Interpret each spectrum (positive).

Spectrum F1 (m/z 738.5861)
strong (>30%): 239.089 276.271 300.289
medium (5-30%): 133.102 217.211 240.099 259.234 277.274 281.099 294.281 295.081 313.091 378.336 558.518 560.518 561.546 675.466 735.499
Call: Composition C43H80NO8+; not identified further. RT = 9.3 min

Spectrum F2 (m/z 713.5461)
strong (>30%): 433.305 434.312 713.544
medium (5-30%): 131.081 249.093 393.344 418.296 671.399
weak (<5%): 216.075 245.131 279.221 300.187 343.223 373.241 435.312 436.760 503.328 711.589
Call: Best ion formula, uncertain: C46H74NaO4+. Likely class: Steroids and steroid derivatives. RT = 10.2 min.
Possible structures for C46H74O4 [M+Na]+ (probability): CCCCCC=CCC=CCCCCCCCC(=O)OC1CCC2(C)C3CCC4(C)C(C(C)C=CC(C)C(C)C)CCC4C34C=CC2(C1)OO4 (30%); Erinarol B, CCCCCC=CCC=CCCCCCCCC(=O)OC1C2=C3CCC(C(C)C=CC(C)C(C)C)C3(C)CCC2C2(C)CCC(O)CC23OC13 (6%); CCCCCC=CCC=CCCCCCCCC(=O)OC1CCC2(C)C3CCC4(C)C(CCC4C(C)C=CC(C)C(C)C)C3=CC(=O)C2(O)C1 (in silico) (3%); other (61%)
Peak formulas, by exact mass: 713.544 C46H74NaO4+ precursor; 433.305 C28H42NaO2+; 343.223 C20H32NaO3+

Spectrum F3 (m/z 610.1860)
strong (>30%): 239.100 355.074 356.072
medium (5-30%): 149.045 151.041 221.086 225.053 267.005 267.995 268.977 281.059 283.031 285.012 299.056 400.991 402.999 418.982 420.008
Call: Likely siloxane background ion. This scan alone may not settle the call. RT = 10.2 min

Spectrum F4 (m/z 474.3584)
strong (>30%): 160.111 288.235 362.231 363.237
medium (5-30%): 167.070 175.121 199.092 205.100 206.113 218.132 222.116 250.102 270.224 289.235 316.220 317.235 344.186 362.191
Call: Best ion formula, uncertain: C29H48NO4+. This scan alone may not settle the call. RT = 8.9 min

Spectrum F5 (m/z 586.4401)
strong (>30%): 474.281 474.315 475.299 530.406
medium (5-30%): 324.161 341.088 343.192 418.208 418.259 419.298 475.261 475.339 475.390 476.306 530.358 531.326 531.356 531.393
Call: Best ion formula, uncertain: C36H61NO3P+. This scan alone may not settle the call. Some main peaks are unassigned, so the spectrum may be mixed. RT = 9.8 min

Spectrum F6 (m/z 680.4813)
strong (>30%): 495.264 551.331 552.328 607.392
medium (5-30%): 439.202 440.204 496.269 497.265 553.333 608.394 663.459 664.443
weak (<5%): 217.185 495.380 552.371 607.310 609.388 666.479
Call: Likely Tris(2,4-di-tert-butylphenyl)phosphate, CC(C)(C)c1ccc(OP(=O)(Oc2ccc(C(C)(C)C)cc2C(C)(C)C)Oc2ccc(C(C)(C)C)cc2C(C)(C)C)c(C(C)(C)C)c1 (C42H63O4P, [M+NH4]+). Likely class: Organic phosphoric acids and derivatives. RT = 10.4 min.
Possible structures for C42H63O4P [M+NH4]+ (probability): Tris(2,4-di-tert-butylphenyl)phosphate, CC(C)(C)c1ccc(OP(=O)(Oc2ccc(C(C)(C)C)cc2C(C)(C)C)Oc2ccc(C(C)(C)C)cc2C(C)(C)C)c(C(C)(C)C)c1 (78%); other (22%)
Peak formulas, by exact mass: 664.443 C41H63NO4P+ loss of CH4; 607.392 C38H56O4P+ loss of C4H11N; 551.331 C34H48O4P+ loss of C8H19N; 495.264 C30H40O4P+ loss of C12H27N; 439.202 C26H32O4P+

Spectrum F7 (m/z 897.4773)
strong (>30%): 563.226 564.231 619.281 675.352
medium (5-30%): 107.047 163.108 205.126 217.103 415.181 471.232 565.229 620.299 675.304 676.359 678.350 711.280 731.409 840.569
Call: Best ion formula, uncertain: C53H69O12+. RT = 9.2 min.
Possible structures for C53H68O12 [M+H]+ (probability): CC(C)(C)c1cc(CCC(=O)OCC(COC(=O)CCc2ccc(O)cc2)(COC(=O)CCc2ccc(O)cc2)COC(=O)CCc2cc(C(C)(C)C)c(O)c(C(C)(C)C)c2)ccc1O (in silico) (14%); other (86%)
Peak formulas, by exact mass: 711.280 C41H43O11+ loss of C12H26O; 675.352 C40H51O9+; 563.226 C32H35O9+; 471.232 C34H31O2+; 415.181 C16H31O12+

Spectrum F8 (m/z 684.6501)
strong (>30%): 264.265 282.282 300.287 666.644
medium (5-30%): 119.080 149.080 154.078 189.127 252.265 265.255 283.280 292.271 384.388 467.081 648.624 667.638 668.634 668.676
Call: Composition C42H86NO5+; not identified further. This scan alone may not settle the call. RT = 9.4 min

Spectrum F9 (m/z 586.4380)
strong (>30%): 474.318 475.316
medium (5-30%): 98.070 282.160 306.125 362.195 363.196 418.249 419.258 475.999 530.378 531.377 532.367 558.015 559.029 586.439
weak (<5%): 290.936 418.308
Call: Best ion formula, uncertain: C36H61NO3P+. This scan alone may not settle the call. RT = 9.8 min

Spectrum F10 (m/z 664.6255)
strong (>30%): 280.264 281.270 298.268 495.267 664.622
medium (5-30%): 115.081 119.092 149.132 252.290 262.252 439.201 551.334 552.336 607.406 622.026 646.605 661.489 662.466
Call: Best ion formula, uncertain: C42H82NO4+. Some main peaks are unassigned, so the spectrum may be mixed. RT = 9.6 min

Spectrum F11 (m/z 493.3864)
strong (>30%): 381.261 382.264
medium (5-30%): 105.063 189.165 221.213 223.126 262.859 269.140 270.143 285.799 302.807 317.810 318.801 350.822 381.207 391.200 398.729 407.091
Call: Best ion formula, uncertain: C28H54NaO5+. This scan alone may not settle the call. RT = 9.6 min

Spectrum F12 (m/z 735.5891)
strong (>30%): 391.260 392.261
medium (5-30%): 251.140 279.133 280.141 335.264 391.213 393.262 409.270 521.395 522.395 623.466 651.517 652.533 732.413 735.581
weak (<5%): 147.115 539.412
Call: Best ion formula, uncertain: C43H79N2O7+. RT = 9.8 min.
Peak formulas, by exact mass: 735.581 C43H79N2O7+ precursor; 652.533 C42H70NO4+ loss of CH9NO3; 651.517 C39H71O7+ loss of C4H8N2; 623.466 C35H63N2O7+ loss of C8H16; 521.395 C30H53N2O5+; 409.270 C22H37N2O5+; 279.133 C14H19N2O4+; 251.140 C13H19N2O3+

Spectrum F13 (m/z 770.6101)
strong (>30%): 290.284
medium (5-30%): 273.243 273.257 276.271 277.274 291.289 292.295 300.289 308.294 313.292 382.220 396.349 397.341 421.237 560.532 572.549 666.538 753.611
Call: Likely the lipid HexCer 38:2;O3 (C44H83NO9, [M+H]+). RT = 9.6 min.
Peak formulas, by exact mass: 666.538 C43H72NO4+ loss of CH12O5; 396.349 C24H46NO3+; 382.220 C20H32NO6+; 308.294 C20H38NO+; 300.289 C18H38NO2+; 290.284 C20H36N+; 273.257 C20H33+; 273.243 C16H33O3+

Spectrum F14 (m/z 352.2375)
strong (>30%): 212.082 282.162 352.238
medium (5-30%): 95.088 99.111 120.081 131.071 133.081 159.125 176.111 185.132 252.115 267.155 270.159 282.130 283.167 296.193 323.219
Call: Best ion formula, uncertain: C22H30N3O+. RT = 8.9 min

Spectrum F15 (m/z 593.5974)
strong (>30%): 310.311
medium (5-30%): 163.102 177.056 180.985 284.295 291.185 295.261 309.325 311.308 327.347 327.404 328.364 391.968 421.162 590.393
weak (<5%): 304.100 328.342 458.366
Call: Best ion formula, uncertain: C38H77N2O2+. RT = 9.6 min.
Possible structures for C38H76N2O2 [M+H]+ (probability): CCCCCCCCCCCCCCCCCC(=O)NCCNC(=O)CCCCCCCCCCCCCCCCC (44%); CC(C)CCCCCCCCCCCCCCC(=O)NCCNC(=O)CCCCCCCCCCCCCCC(C)C (7%); other (49%)
Peak formulas, by exact mass: 311.308 C19H39N2O+; 310.311 C20H40NO+; 309.325 C20H41N2+; 295.261 C19H35O2+; 284.295 C18H38NO+

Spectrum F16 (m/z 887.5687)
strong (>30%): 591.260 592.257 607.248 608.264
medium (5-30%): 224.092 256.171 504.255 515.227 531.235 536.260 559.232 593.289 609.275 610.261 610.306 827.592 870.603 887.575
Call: Best ion formula, uncertain: C55H75N4O6+. Likely class: Tetrapyrroles and derivatives. RT = 9.0 min.
Possible structures for C55H74N4O6 [M+H]+ (probability): Bacteriochlorophyll B, CC=C1c2cc3[nH]c4c(c3C)C(=O)C(C(=O)OC)c4c3nc(cc4[nH]c(cc(n2)C1C)c(C(C)=O)c4C)C(C)C3CCC(=O)OCC=C(C)CCCC(C)CCCC(C)CCCC(C)C (20%); C=Cc1c2[nH]c(c1C)C=C1NC(=C3c4[nH]c(c(C)c4C(=O)C3C(=O)OC)C=c3[nH]c(c(C=O)c3CC)=C2)C(CCC(=O)OCC=C(C)CCCC(C)CCCC(C)CCCC(C)C)C1C (5%); other (75%)
Peak formulas, by exact mass: 887.575 C55H75N4O6+ precursor; 593.289 C38H41O6+; 591.260 C35H35N4O5+; 559.232 C34H31N4O4+; 504.255 C34H34NO3+; 256.171 C17H22NO+; 224.092 C11H14NO4+

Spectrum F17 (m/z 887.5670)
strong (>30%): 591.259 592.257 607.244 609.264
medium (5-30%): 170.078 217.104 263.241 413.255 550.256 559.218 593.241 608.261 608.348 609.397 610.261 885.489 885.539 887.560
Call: Best ion formula, uncertain: C55H75N4O6+. Likely class: Tetrapyrroles and derivatives. RT = 9.0 min.
Possible structures for C55H74N4O6 [M+H]+ (probability): Bacteriochlorophyll B, CC=C1c2cc3[nH]c4c(c3C)C(=O)C(C(=O)OC)c4c3nc(cc4[nH]c(cc(n2)C1C)c(C(C)=O)c4C)C(C)C3CCC(=O)OCC=C(C)CCCC(C)CCCC(C)CCCC(C)C (20%); C=Cc1c2[nH]c(c1C)C=C1NC(=C3c4[nH]c(c(C)c4C(=O)C3C(=O)OC)C=c3[nH]c(c(C=O)c3CC)=C2)C(CCC(=O)OCC=C(C)CCCC(C)CCCC(C)CCCC(C)C)C1C (4%); other (76%)
Peak formulas, by exact mass: 887.560 C55H75N4O6+ precursor; 593.241 C34H33N4O6+; 591.259 C35H35N4O5+; 559.218 C35H31N2O5+; 550.256 C35H36NO5+; 170.078 C3H12N3O5+

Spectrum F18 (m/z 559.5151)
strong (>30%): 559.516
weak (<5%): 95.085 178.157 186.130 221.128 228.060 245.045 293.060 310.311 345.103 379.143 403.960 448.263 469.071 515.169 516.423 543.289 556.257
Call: Composition C34H68N2NaO2+; not identified further. This ion alone may not settle the call. RT = 10.4 min

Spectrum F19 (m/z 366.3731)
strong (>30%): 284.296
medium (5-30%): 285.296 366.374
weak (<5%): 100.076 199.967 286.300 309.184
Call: [M+H]+ of C24H47NO; a weak lead is N-cyclohexyloctadecanamide, CCCCCCCCCCCCCCCCCC(=O)NC1CCCCC1 or something close to it. RT = 8.8 min.
Possible structures for C24H47NO [M+H]+ (probability): N-cyclohexyloctadecanamide, CCCCCCCCCCCCCCCCCC(=O)NC1CCCCC1 (66%); other (34%)
Peak formulas, by exact mass: 366.374 C24H48NO+ precursor; 284.296 C18H38NO+ loss of C6H10

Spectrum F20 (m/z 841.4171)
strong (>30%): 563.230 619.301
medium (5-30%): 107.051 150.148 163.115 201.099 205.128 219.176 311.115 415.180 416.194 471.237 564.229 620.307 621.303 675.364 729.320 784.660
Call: Best ion formula, uncertain: C49H61O12+. This scan alone may not settle the call. RT = 9.8 min.
Possible structures for C49H60O12 [M+H]+ (probability): CC(C)(C)c1cc(CCC(=O)OCC(COC(=O)CCc2ccc(O)cc2)(COC(=O)CCc2ccc(O)cc2)COC(=O)CCc2ccc(O)cc2)cc(C(C)(C)C)c1O (23%); other (77%)
Peak formulas, by exact mass: 729.320 C42H49O11+ loss of C7H12O; 675.364 C44H51O6+ loss of C5H10O6; 621.303 C36H45O9+; 619.301 C40H43O6+; 563.230 C32H35O9+; 471.237 C27H35O7+; 415.180 C16H31O12+

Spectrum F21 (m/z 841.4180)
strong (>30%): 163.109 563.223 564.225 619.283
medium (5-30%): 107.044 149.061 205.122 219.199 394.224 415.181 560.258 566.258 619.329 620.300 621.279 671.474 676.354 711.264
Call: Best ion formula, uncertain: C49H61O12+. This scan alone may not settle the call. RT = 9.8 min.
Possible structures for C49H60O12 [M+H]+ (probability): CC(C)(C)c1cc(CCC(=O)OCC(COC(=O)CCc2ccc(O)cc2)(COC(=O)CCc2ccc(O)cc2)COC(=O)CCc2ccc(O)cc2)cc(C(C)(C)C)c1O (23%); other (77%)
Peak formulas, by exact mass: 621.279 C39H41O7+; 619.329 C37H47O8+; 563.223 C32H35O9+; 415.181 C16H31O12+; 205.122 C13H17O2+; 149.061 C9H9O2+

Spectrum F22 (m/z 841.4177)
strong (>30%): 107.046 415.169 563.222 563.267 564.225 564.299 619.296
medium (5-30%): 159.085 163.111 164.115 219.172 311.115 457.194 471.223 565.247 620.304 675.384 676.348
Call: Best ion formula, uncertain: C49H61O12+. This scan alone may not settle the call. RT = 9.8 min.
Possible structures for C49H60O12 [M+H]+ (probability): CC(C)(C)c1cc(CCC(=O)OCC(COC(=O)CCc2ccc(O)cc2)(COC(=O)CCc2ccc(O)cc2)COC(=O)CCc2ccc(O)cc2)cc(C(C)(C)C)c1O (23%); other (77%)
Peak formulas, by exact mass: 563.267 C33H39O8+; 563.222 C32H35O9+; 471.223 C23H35O10+; 457.194 C36H25+; 415.169 C30H23O2+; 163.111 C11H15O+

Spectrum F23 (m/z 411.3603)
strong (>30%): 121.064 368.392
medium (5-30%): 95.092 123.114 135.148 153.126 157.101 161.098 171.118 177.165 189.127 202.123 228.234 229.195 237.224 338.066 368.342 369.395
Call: Best ion formula, uncertain: C29H47O+. This scan alone may not settle the call. Some main peaks are unassigned, so the spectrum may be mixed. RT = 9.5 min

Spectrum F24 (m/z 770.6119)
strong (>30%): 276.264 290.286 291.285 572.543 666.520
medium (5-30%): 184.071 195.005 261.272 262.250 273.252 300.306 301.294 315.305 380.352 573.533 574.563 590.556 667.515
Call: Best ion formula, uncertain: C44H84NO9+. This scan alone may not settle the call. RT = 9.6 min

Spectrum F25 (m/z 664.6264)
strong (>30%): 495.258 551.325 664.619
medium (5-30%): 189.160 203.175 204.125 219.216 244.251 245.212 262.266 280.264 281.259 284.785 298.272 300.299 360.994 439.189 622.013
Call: Best ion formula, uncertain: C42H82NO4+. This scan alone may not settle the call. RT = 9.7 min

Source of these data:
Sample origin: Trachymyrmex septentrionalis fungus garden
Instrument: maXis
Study design: Fungus gardens of the ant Trachymyrmex septentrionalis were extracted and profiled by LC-MS/MS for metabolomics. Samples are numbered fungus garden extracts with no explicit treatment groups, alongside methanol blanks and standard mixes.
Extract: DCM:MeOH 2:1
Method: C18 UHPLC, maXis Q-TOF ESI
Material: fungus garden
Study: 20180213 NSF FGA metadata MassIVE
